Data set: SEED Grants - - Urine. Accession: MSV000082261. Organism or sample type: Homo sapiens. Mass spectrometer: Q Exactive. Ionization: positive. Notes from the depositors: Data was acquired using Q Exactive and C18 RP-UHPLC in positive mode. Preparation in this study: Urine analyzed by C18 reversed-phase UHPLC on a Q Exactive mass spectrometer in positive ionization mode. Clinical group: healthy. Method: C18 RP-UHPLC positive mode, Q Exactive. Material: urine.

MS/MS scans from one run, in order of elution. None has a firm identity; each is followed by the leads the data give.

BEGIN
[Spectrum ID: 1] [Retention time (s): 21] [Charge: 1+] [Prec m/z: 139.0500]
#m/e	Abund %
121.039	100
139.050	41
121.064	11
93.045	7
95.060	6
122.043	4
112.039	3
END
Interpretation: Likely Urocanic acid, O=C(O)C=Cc1cnc[nH]1 (C6H6N2O2, [M+H]+). Class: Azoles. Confidence 0.77.
Ranked candidates for C6H6N2O2 [M+H]+: Urocanic acid, O=C(O)C=Cc1cnc[nH]1, p=0.77 | 2-(1H-pyrimidin-6-ylidene)acetic acid, O=C(O)C=C1C=CN=CN1, p=0.05 | other, p=0.18
Peak assignments: 93.045: C5H5N2+ loss of CH2O2 | 95.060: C5H7N2+ loss of CO2 | 121.039: C6H5N2O+ loss of H2O | 139.050: precursor

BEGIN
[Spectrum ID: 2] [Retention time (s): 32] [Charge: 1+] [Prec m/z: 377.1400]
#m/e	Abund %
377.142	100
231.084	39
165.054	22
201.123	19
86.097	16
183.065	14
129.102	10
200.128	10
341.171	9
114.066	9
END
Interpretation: Low-mass fragments fit 129.102 C6H13N2O+, 114.066 C4H8N3O+, 86.097 C5H12N+. Formula: undetermined. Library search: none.

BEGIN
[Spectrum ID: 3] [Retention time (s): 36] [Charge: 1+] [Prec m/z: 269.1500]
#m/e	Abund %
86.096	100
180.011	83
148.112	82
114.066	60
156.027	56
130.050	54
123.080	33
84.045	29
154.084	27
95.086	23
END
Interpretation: Best ion formula, uncertain: C13H21N2O4+. Confidence 0.71.
Peak assignments: 84.045: C4H6NO+ | 86.096: C5H12N+ | 95.086: C7H11+ | 123.080: C8H11O+ | 130.050: C5H8NO3+ | 148.112: C10H14N+
